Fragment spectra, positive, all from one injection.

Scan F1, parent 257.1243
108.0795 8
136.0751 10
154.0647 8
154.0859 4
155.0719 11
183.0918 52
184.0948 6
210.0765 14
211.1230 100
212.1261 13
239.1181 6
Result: Formula candidates: C15H17N2O2+ (score 0.20, explains 85%). It comes off at 285 s.

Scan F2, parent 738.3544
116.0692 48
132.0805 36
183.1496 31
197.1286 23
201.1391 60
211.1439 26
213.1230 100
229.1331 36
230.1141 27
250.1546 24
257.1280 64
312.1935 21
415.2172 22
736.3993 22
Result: Fragments with one fitting formula: 116.0692 C5H10NO2+. It comes off at 347 s.

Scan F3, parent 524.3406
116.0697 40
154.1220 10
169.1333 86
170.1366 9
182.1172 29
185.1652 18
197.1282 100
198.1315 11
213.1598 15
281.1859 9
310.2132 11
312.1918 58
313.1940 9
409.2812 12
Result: Tentatively CC(C)CC(NC(=O)C(N)C(C)C)C(=O)N1CCCC1C(=O)NC(C(=O)N1CCCC1C(=O)O)C(C)C or a related isomer (C26H45N5O6, [M+H]+). (p = 0.52). It comes off at 348 s.
Ranked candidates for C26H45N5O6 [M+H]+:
- CC(C)CC(NC(=O)C(N)C(C)C)C(=O)N1CCCC1C(=O)NC(C(=O)N1CCCC1C(=O)O)C(C)C 26%
- CCC(C)C(NC(=O)C(N)C(C)C)C(=O)N1CCCC1C(=O)NC(C(=O)N1CCCC1C(=O)O)C(C)C (in silico) 5%
- something else 69%
Assigned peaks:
- 116.0697 = C5H10NO2+
- 154.1220 = C9H16NO+
- 169.1333 = C9H17N2O+
- 182.1172 = C10H16NO2+
- 185.1652 = C10H21N2O+
- 197.1282 = C10H17N2O2+
- 213.1598 = C11H21N2O2+
- 310.2132 = C16H28N3O3+
- 312.1918 = C15H26N3O4+

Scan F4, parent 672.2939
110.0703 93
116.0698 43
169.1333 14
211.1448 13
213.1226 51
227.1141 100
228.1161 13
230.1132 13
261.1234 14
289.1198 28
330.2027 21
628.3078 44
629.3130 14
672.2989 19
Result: Losses from the precursor: CO2 to 628.3078. Fragments with one fitting formula: 116.0698 C5H10NO2+. It comes off at 318 s.

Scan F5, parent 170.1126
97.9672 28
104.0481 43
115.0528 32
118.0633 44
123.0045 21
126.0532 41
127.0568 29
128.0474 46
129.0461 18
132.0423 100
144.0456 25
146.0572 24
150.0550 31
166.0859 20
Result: Unknown. It comes off at 340 s.

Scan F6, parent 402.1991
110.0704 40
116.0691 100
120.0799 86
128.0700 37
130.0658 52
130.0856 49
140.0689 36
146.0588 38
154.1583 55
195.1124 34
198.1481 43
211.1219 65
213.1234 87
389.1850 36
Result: Formula candidates: C21H28N3O5+ (score 0.32, explains 96%). Fragments with one fitting formula: 154.1583 C10H20N+, 116.0691 C5H10NO2+. It comes off at 352 s.

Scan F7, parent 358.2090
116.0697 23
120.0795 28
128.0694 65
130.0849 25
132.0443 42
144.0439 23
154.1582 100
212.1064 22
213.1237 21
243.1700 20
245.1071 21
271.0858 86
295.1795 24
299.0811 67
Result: Fragments with one fitting formula: 154.1582 C10H20N+, 116.0697 C5H10NO2+. It comes off at 373 s.

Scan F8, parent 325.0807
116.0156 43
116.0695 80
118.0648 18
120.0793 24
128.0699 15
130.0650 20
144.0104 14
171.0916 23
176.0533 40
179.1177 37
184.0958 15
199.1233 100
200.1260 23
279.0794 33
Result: Fragments with one fitting formula: 116.0695 C5H10NO2+. It comes off at 320 s.

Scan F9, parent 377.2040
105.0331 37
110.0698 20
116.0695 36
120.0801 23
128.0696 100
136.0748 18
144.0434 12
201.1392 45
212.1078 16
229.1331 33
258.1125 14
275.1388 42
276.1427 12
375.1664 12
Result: Formula candidates: C20H29N2O5+ (score 0.29, explains 85%). Fragments with one fitting formula: 116.0695 C5H10NO2+. It comes off at 361 s.

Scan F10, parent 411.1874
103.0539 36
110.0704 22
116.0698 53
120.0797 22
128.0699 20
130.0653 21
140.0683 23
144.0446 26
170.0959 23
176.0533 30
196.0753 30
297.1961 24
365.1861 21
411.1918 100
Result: Tentative composition C23H27N2O5+. (p = 0.60). It comes off at 309 s.
Assigned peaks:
- 103.0539 = C8H7+
- 116.0698 = C5H10NO2+
- 128.0699 = C6H10NO2+
- 130.0653 = C9H8N+
- 140.0683 = C7H10NO2+
- 144.0446 = C9H6NO+
- 170.0959 = C12H12N+
- 176.0533 = C6H10NO5+
- 196.0753 = C13H10NO+
- 297.1961 = C19H25N2O+
- 365.1861 = C22H25N2O3+
- 411.1918 = C23H27N2O5+ (precursor)

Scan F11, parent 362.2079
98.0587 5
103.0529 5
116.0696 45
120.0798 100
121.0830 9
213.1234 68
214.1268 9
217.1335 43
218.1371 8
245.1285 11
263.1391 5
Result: Formula candidates: C16H32N3O4S+ (score 0.21, explains 100%). Fragments with one fitting formula: 116.0696 C5H10NO2+. It comes off at 278 s.

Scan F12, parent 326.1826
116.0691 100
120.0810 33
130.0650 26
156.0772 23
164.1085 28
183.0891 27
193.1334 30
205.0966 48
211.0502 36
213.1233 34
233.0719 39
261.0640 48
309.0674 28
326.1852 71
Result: Fragments with one fitting formula: 116.0691 C5H10NO2+. It comes off at 331 s.

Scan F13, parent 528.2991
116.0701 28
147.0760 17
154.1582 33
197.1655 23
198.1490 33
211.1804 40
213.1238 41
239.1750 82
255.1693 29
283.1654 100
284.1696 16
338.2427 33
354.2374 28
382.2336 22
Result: Fragments with one fitting formula: 154.1582 C10H20N+, 116.0701 C5H10NO2+. It comes off at 375 s.

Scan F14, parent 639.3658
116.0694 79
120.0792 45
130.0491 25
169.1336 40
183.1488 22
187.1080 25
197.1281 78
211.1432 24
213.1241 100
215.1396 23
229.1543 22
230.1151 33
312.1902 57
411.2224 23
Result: Fragments with one fitting formula: 116.0694 C5H10NO2+. It comes off at 342 s.

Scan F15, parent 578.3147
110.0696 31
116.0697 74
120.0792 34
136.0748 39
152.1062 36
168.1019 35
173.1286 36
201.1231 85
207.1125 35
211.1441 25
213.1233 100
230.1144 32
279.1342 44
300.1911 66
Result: Fragments with one fitting formula: 116.0697 C5H10NO2+. It comes off at 297 s.

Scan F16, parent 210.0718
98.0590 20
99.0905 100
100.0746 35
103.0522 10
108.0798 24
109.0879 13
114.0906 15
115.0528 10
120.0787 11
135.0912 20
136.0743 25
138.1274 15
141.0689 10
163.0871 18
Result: Unknown. It comes off at 294 s.

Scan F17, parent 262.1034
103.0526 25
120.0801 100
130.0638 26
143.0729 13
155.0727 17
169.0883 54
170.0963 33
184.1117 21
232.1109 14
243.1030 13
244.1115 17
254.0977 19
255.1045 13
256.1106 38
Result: Losses from the precursor: C5H8O4 to 130.0638. It comes off at 326 s.

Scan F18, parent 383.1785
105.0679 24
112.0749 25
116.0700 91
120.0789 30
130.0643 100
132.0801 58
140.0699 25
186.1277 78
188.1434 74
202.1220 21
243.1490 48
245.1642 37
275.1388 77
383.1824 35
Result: Formula candidates: C18H27N2O7+ (score 0.17, explains 96%). Fragments with one fitting formula: 116.0700 C5H10NO2+. It comes off at 351 s.

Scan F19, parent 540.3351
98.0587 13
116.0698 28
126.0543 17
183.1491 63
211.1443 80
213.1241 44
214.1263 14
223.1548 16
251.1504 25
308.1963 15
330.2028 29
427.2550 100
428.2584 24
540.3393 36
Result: Tentative composition C26H46N5O7+. (p = 0.59). It comes off at 289 s.
Ranked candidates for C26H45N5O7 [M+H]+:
- CCC(C)C(N)C(=O)N1CCCC1C(=O)N1CCCC1C(=O)NC(CC(C)C)C(=O)NC(C(=O)O)C(C)O 13%
- CCC(C)C(N)C(=O)N1CCCC1C(=O)N1CCCC1C(=O)NC(C(=O)NC(C(=O)O)C(C)O)C(C)CC (in silico) 10%
- something else 77%
Assigned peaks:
- 98.0587 = C5H8NO+
- 116.0698 = C5H10NO2+
- 126.0543 = C6H8NO2+
- 183.1491 = C10H19N2O+
- 211.1443 = C11H19N2O2+
- 308.1963 = C16H26N3O3+
- 540.3393 = C26H46N5O7+ (precursor)

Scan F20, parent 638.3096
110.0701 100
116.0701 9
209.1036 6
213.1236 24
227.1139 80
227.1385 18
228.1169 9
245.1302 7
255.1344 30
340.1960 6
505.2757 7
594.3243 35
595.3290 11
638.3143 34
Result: Losses from the precursor: CO2 to 594.3243. Fragments with one fitting formula: 116.0701 C5H10NO2+. It comes off at 282 s.

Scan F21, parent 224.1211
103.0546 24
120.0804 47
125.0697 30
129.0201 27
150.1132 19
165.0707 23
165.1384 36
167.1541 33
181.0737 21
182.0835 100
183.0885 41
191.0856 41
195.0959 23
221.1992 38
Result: Fragments with one fitting formula: 165.1384 C10H17N2+. It comes off at 338 s.

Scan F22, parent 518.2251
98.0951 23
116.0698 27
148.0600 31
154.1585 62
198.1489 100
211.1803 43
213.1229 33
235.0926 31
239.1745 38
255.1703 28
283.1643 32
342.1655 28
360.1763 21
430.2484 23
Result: Fragments with one fitting formula: 154.1585 C10H20N+, 116.0698 C5H10NO2+, 98.0951 C6H12N+. It comes off at 330 s.

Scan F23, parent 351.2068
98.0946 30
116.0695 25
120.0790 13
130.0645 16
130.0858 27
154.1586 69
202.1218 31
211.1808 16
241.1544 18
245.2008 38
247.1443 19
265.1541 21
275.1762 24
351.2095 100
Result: Formula candidates: C22H27N2O2+ (score 0.20, explains 93%). Fragments with one fitting formula: 154.1586 C10H20N+, 116.0695 C5H10NO2+, 98.0946 C6H12N+. It comes off at 335 s.

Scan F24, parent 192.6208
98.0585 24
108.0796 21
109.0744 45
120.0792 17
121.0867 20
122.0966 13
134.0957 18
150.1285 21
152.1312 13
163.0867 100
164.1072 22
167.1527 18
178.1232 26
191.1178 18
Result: No annotation. It comes off at 332 s.

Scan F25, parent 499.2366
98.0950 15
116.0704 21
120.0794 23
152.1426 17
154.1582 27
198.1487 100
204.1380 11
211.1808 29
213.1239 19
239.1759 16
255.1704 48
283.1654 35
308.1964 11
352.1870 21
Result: Fragments with one fitting formula: 154.1582 C10H20N+, 116.0704 C5H10NO2+, 98.0950 C6H12N+. It comes off at 364 s.

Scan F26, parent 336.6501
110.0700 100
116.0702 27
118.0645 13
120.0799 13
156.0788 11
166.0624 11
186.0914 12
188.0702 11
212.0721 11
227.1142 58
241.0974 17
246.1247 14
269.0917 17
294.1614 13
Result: Fragments with one fitting formula: 116.0702 C5H10NO2+. It comes off at 318 s.

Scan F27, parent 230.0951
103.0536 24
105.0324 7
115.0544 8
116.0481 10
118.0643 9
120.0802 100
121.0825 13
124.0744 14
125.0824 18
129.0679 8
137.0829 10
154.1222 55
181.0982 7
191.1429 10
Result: Formula candidates: C9H16N3O2S+ (score 0.23, explains 81%). It comes off at 363 s.

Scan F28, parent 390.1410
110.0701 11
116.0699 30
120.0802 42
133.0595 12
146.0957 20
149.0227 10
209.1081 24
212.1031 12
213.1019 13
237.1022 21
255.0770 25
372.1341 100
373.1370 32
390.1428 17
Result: Tentative composition C22H20N3O4+. (p = 0.51). It comes off at 302 s.
Assigned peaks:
- 110.0701 = C5H8N3+
- 116.0699 = C5H10NO2+
- 133.0595 = C4H9N2O3+
- 146.0957 = C10H12N+
- 149.0227 = C8H5O3+
- 209.1081 = C14H13N2+
- 213.1019 = C13H13N2O+
- 237.1022 = C15H13N2O+
- 372.1341 = C22H18N3O3+
- 390.1428 = C22H20N3O4+ (precursor)

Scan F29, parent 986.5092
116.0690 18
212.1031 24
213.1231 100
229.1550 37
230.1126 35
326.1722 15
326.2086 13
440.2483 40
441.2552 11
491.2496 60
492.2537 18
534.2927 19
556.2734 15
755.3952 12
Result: Fragments with one fitting formula: 116.0690 C5H10NO2+. It comes off at 299 s.

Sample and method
Sample origin: Photorhabdus or Xenorhabdus
Acquired on: impact
Preparation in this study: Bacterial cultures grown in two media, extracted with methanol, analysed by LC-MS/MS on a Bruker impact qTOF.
Material: bacterial culture extract
Method: Bruker impact qTOF LC-MS/MS
Extract: methanol
Title: PhotoXeno Thai screen
